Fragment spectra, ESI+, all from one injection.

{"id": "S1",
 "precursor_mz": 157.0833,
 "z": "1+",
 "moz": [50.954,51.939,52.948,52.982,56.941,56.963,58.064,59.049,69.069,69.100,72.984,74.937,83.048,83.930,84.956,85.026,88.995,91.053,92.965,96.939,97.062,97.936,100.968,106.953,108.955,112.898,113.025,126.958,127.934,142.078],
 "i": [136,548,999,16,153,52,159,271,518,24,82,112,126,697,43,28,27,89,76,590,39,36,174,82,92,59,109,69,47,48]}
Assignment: Fragments with one fitting formula: 59.049 C3H7O+.

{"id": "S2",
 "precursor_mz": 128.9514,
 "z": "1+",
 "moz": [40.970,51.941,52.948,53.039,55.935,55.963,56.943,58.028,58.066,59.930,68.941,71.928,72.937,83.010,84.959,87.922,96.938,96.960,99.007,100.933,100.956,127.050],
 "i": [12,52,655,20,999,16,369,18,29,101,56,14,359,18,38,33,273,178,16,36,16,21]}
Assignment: Likely inorganic or metal-containing ion.

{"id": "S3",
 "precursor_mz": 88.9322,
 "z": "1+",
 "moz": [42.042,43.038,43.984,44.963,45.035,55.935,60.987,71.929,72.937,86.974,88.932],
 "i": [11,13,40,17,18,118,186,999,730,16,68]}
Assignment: Likely inorganic or metal-containing ion.

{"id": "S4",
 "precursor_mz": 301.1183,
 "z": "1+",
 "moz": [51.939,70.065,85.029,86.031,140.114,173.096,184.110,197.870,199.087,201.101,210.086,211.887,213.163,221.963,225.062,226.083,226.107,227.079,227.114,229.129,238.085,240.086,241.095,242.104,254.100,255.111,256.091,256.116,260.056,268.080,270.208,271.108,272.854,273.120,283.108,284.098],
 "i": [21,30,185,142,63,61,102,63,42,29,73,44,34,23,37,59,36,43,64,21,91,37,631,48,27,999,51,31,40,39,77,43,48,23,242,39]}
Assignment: C16H17N2O4+; most likely C16H16N2O4 as [M+H]+. No structure assigned.

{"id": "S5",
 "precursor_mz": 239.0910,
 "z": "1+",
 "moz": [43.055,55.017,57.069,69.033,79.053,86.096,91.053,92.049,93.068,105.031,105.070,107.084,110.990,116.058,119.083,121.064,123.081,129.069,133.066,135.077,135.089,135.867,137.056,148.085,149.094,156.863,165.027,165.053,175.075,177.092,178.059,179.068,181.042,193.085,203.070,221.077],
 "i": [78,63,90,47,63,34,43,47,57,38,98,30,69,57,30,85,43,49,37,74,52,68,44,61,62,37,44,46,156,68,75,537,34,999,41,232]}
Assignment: Ion formula probably C12H15O5+. The call may need more than this one scan.
Chance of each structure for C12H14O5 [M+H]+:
3-carboxy-4-methyl-5-propylene-2-furanpropanoic acid, CC=Cc1oc(CCC(=O)O)c(C(=O)O)c1C: 21%
3,4-dimethyl-5-carboxyethyl-2-furanacrylic acid, Cc1c(C=CC(=O)O)oc(CCC(=O)O)c1C: 3%
not listed: 76%
Fragment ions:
203.070 C12H11O3+ loss of 2 H2O
193.085 C11H13O3+ loss of CH2O2
177.092 C11H13O2+ loss of CH2O3
175.075 C11H11O2+ loss of CH2O2 + H2O
129.069 C10H9+ loss of C2H6O5
121.064 C8H9O+ loss of C4H6O4
105.070 C8H9+ loss of C4H6O5
91.053 C7H7+ loss of C5H8O5
79.053 C6H7+ loss of C6H8O5
69.033 C4H5O+ loss of C8H10O4
57.069 C4H9+ loss of C8H6O5
55.017 C3H3O+ loss of C9H12O4
43.055 C3H7+ loss of C9H8O5

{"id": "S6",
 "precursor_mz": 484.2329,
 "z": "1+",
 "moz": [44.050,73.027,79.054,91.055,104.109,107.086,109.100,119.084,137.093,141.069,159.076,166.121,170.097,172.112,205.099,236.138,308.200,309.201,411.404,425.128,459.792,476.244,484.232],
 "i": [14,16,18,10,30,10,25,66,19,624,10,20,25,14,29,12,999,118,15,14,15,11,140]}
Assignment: Tentatively CN(CC=CC#CC(C)(C)COC1OC(C(=O)O)C(O)C(O)C1O)Cc1cccc2ccccc12 or a related isomer (C27H33NO7, [M+H]+).
Chance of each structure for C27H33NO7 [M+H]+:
CN(CC=CC#CC(C)(C)COC1OC(C(=O)O)C(O)C(O)C1O)Cc1cccc2ccccc12: 64%
not listed: 36%
Fragment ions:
484.232 precursor
308.200 C21H26NO+ loss of C6H8O6
141.069 C11H9+
119.084 C9H11+

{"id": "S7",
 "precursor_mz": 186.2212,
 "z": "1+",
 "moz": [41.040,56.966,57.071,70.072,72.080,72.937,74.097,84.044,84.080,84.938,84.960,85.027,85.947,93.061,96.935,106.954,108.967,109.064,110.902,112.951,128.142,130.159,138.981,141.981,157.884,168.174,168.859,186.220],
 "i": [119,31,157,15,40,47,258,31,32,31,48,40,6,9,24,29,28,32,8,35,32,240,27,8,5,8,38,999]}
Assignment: Ion formula probably C12H28N+. The call may need more than this one scan.

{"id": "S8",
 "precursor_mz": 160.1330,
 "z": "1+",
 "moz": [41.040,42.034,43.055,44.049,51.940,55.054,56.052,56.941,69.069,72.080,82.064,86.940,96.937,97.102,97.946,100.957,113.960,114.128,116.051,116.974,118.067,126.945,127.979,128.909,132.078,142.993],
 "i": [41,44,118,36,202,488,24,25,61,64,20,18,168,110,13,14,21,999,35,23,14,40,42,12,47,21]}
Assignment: Ion formula probably C8H18NO2+. The call may need more than this one scan.
Fragment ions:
114.128 C7H16N+ loss of CH2O2
72.080 C4H10N+ loss of C4H8O2
69.069 C5H9+ loss of C3H9NO2
55.054 C4H7+ loss of C4H11NO2
42.034 C2H4N+ loss of C6H14O2

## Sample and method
Organism or sample type: Homo sapiens
Instrument: 6545 Q-TOF LC/MS
Data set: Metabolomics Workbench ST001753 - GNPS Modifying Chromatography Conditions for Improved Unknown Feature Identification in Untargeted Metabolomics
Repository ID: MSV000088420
